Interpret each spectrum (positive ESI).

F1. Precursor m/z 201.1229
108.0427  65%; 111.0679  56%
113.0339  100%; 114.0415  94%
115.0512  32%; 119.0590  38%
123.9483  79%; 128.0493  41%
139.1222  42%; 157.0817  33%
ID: Ion formula probably C9H17N2O3+. It comes off at 5.0 min.

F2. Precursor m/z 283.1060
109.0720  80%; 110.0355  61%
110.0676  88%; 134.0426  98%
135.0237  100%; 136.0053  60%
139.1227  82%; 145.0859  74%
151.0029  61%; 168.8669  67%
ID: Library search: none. Formula: undetermined. Fragments with one fitting formula: 139.1227 C8H15N2+. It comes off at 5.7 min.

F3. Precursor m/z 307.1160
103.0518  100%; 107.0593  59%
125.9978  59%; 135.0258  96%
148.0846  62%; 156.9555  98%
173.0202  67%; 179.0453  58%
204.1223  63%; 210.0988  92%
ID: Ion formula probably C15H16N4NaO2+. This ion alone may not settle the call. Some main peaks are unassigned, so the spectrum may be mixed. It comes off at 5.1 min.

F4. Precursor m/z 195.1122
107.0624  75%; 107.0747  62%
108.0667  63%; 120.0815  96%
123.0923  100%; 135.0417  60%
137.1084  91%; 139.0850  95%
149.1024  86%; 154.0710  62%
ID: Likely formula C10H14N2O2 ([M+H]+, ion C10H15N2O2+). Some main peaks are unassigned, so the spectrum may be mixed. It comes off at 4.4 min.

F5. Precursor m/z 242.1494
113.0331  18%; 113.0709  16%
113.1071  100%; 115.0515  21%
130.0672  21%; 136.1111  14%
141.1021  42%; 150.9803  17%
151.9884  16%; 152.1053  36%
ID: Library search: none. Formula: undetermined. Precursor loses C5H7NO3 to 113.1071. Fragments with one fitting formula: 141.1021 C7H13N2O+, 136.1111 C9H14N+, 113.1071 C6H13N2+, 113.0709 C5H9N2O+. It comes off at 5.4 min.

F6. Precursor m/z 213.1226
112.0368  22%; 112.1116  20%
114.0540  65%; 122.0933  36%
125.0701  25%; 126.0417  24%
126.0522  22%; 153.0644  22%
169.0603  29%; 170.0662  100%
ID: Ion formula probably C10H17N2O3+. It comes off at 4.5 min.

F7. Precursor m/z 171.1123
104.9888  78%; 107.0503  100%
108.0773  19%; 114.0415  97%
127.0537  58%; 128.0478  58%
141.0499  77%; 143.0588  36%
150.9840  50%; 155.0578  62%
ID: Likely formula C8H14N2O2 ([M+H]+, ion C8H15N2O2+). Some main peaks are unassigned, so the spectrum may be mixed. It comes off at 5.4 min.

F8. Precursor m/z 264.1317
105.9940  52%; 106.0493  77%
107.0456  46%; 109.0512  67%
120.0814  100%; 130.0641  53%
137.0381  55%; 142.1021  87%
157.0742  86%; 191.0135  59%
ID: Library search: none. Formula: undetermined. Fragments with one fitting formula: 106.0493 C3H8NO3+. It comes off at 5.3 min.

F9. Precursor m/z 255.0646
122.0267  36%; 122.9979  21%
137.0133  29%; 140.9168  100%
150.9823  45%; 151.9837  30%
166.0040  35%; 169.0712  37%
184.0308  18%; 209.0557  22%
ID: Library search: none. Formula: undetermined. Fragments with one fitting formula: 169.0712 C6H9N4O2+. It comes off at 4.9 min.

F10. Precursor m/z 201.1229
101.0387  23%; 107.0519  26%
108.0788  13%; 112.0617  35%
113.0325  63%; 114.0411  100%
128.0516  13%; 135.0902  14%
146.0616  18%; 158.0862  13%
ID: Ion formula probably C9H17N2O3+. This scan alone may not settle the call. It comes off at 5.1 min.

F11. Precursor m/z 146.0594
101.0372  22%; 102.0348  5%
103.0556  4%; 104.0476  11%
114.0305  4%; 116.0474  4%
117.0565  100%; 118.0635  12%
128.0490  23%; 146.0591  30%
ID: Ion formula probably C9H8NO+. This spectrum alone may not be enough to confirm it. Confidence 0.71. It comes off at 5.6 min.
Peak assignments: m/z 117.0565 C8H7N+•; m/z 128.0490 C9H6N+ (H2O lost); m/z 146.0591 precursor

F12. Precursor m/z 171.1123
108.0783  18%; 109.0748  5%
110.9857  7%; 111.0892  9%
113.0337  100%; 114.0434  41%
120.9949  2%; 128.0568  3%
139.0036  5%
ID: Likely formula C8H14N2O2 ([M+H]+, ion C8H15N2O2+). Confidence 0.86. It comes off at 5.0 min.
Peak assignments: m/z 109.0748 C6H9N2+ (C2H6O2 lost); m/z 113.0337 C4H5N2O2+ (C4H10 lost)

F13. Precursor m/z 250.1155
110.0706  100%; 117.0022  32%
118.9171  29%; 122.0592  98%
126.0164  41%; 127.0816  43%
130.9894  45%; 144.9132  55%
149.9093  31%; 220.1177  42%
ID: Ion formula probably C10H17N3NaO3+. This ion alone may not settle the call. Some main peaks are unassigned, so the spectrum may be mixed. It comes off at 4.8 min.

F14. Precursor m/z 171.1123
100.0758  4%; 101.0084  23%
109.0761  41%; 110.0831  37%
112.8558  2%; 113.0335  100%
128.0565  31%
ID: Likely formula C8H14N2O2 ([M+H]+, ion C8H15N2O2+). Confidence 0.89. It comes off at 4.6 min.
Ranked candidates for C8H14N2O2 [M+H]+: 9% 3-methoxy-5-propan-2-yl-2,5-dihydro-1H-pyrazin-6-one, COC1=NC(C(C)C)C(=O)NC1; 9% 2-methyl-5-propan-2-yl-2,5-dihydropyrazine-3,6-diol, CC1N=C(O)C(C(C)C)N=C1O; 82% other
Peak assignments: m/z 109.0761 C6H9N2+ (C2H6O2 lost); m/z 113.0335 C4H5N2O2+ (C4H10 lost)

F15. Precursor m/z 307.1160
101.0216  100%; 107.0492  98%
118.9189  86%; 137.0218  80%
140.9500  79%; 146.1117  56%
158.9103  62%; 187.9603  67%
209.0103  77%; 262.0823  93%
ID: Ion formula probably C15H16N4NaO2+. This ion alone may not settle the call. It comes off at 5.0 min.

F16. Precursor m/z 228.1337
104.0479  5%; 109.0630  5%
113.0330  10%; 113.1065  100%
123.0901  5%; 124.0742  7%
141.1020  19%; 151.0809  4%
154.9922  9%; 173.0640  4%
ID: Ion formula probably C10H18N3O3+. This spectrum alone may not be enough to confirm it. Confidence 0.84. It comes off at 5.0 min.
Ranked candidates for C10H17N3O3 [M+H]+: 28% Cordycedipeptide A, CCC(C)C1NC(=O)C(CC(N)=O)NC1=O; 13% CC(C)CC1NC(=O)C(CC(N)=O)NC1=O; 59% other
Peak assignments: m/z 113.1065 C6H13N2+ (C4H5NO3 lost); m/z 124.0742 C7H10NO+ (C3H8N2O2 lost); m/z 141.1020 C7H13N2O+ (C3H5NO2 lost)

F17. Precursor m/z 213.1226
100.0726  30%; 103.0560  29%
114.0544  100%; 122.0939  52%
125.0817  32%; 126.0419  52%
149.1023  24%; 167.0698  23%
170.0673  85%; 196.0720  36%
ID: Likely formula C10H16N2O3 ([M+H]+, ion C10H17N2O3+). It comes off at 4.6 min.

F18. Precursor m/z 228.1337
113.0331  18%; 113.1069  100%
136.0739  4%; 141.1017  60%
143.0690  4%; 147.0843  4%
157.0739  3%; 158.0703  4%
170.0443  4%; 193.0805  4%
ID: Likely formula C10H17N3O3 ([M+H]+, ion C10H18N3O3+). Likely class: Carboxylic acids and derivatives. Confidence 0.73. It comes off at 5.1 min.
Ranked candidates for C10H17N3O3 [M+H]+: 10% CC(C)CC1NC(=O)C(CC(N)=O)NC1=O; 8% Cordycedipeptide A, CCC(C)C1NC(=O)C(CC(N)=O)NC1=O; 82% other
Peak assignments: m/z 113.1069 C6H13N2+ (C4H5NO3 lost); m/z 141.1017 C7H13N2O+ (C3H5NO2 lost); m/z 158.0703 C9H8N3+ (CH10O3 lost)

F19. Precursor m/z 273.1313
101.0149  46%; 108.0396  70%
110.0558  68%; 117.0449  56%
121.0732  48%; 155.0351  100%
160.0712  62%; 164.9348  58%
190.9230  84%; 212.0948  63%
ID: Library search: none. Formula: undetermined. It comes off at 4.5 min.

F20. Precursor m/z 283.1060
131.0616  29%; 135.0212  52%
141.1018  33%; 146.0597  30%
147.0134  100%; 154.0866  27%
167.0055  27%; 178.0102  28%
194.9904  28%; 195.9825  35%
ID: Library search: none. Formula: undetermined. Fragments with one fitting formula: 141.1018 C7H13N2O+. It comes off at 5.5 min.

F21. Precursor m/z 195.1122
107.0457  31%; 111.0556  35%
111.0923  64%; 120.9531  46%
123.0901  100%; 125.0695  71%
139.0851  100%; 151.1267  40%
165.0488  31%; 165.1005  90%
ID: Likely formula C10H14N2O2 ([M+H]+, ion C10H15N2O2+). Some main peaks are unassigned, so the spectrum may be mixed. It comes off at 4.7 min.

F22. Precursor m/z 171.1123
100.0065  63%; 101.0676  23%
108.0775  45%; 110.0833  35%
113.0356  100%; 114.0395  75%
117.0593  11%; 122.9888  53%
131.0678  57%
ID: Likely formula C8H14N2O2 ([M+H]+, ion C8H15N2O2+). Some main peaks are unassigned, so the spectrum may be mixed. It comes off at 5.1 min.

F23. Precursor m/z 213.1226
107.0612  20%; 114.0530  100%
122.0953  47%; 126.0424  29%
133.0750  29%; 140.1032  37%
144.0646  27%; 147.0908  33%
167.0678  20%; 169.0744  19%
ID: Ion formula probably C10H17N2O3+. It comes off at 4.7 min.

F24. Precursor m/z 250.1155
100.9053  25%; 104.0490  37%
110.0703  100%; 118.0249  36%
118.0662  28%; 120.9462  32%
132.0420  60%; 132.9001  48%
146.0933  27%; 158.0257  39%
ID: Ion formula probably C10H17N3NaO3+. Likely class: Carboxylic acids and derivatives. This ion alone may not settle the call. Confidence 0.72. It comes off at 4.8 min.
Peak assignments: m/z 104.0490 C7H6N+ (C3H11N2NaO3 lost); m/z 110.0703 C5H8N3+ (C5H9NaO3 lost); m/z 132.0420 C6H7NNaO+ (C4H10N2O2 lost); m/z 146.0933 C8H13NNa+ (C2H4N2O3 lost)

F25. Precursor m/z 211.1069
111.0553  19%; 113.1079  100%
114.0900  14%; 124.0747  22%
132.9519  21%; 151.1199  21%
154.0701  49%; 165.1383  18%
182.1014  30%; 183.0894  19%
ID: Ion formula probably C10H15N2O3+. This ion alone may not settle the call. It comes off at 4.4 min.

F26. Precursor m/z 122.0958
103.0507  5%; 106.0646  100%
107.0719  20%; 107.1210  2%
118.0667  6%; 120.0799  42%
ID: Tentatively N,N-Dimethylaniline, CN(C)c1ccccc1 or a related isomer (C8H11N, [M+H]+). Likely class: Pyridines and derivatives. Confidence 0.58. It comes off at 4.8 min.
Ranked candidates for C8H11N [M+H]+: 29% N,N-Dimethylaniline, CN(C)c1ccccc1; 5% 2,4,6-Trimethylpyridine, Cc1cc(C)nc(C)c1; 66% other
Peak assignments: m/z 106.0646 C7H8N+ (CH4 lost); m/z 107.0719 C7H9N+•

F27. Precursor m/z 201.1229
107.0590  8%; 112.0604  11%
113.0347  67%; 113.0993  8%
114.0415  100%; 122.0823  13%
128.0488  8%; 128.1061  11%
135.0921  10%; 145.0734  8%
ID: Ion formula probably C9H17N2O3+. Confidence 0.67. It comes off at 5.2 min.
Peak assignments: m/z 113.0347 C4H5N2O2+ (C5H12O lost); m/z 128.1061 C7H14NO+ (C2H3NO2 lost); m/z 135.0921 C8H11N2+ (CH6O3 lost)

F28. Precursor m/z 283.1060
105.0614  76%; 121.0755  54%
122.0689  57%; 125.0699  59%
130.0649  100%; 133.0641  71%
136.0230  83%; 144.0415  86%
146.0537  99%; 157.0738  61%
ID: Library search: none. Formula: undetermined. Fragments with one fitting formula: 130.0649 C9H8N+, 121.0755 C7H9N2+. Commonly read as 130.0649 (indole methylene), though other structures fit. It comes off at 5.7 min.

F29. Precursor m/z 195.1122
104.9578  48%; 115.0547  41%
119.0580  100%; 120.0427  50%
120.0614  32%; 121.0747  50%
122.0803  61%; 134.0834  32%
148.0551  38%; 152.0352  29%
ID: Likely formula C10H14N2O2 ([M+H]+, ion C10H15N2O2+). Some main peaks are unassigned, so the spectrum may be mixed. It comes off at 4.8 min.

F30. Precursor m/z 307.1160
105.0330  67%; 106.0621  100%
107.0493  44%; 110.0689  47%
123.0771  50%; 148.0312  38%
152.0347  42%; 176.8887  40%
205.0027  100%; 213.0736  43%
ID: Ion formula probably C15H16N4NaO2+. This ion alone may not settle the call. Confidence 0.52. It comes off at 5.2 min.
Peak assignments: m/z 105.0330 C7H5O+; m/z 106.0621 C5H9NNa+; m/z 107.0493 C7H7O+; m/z 110.0689 C3H9N3Na+ (C12H7NO2 lost); m/z 152.0347 C8H5N2Na+•; m/z 213.0736 C9H10N4NaO+ (C6H6O lost)

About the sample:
Study organism: Environmental
Mass spectrometer: Agilent 6545 LC/Q-TOF
Run details: medium: GAM medium; treatment: Clofazimine
Data set: Drug metabolism by the human gut microbiome
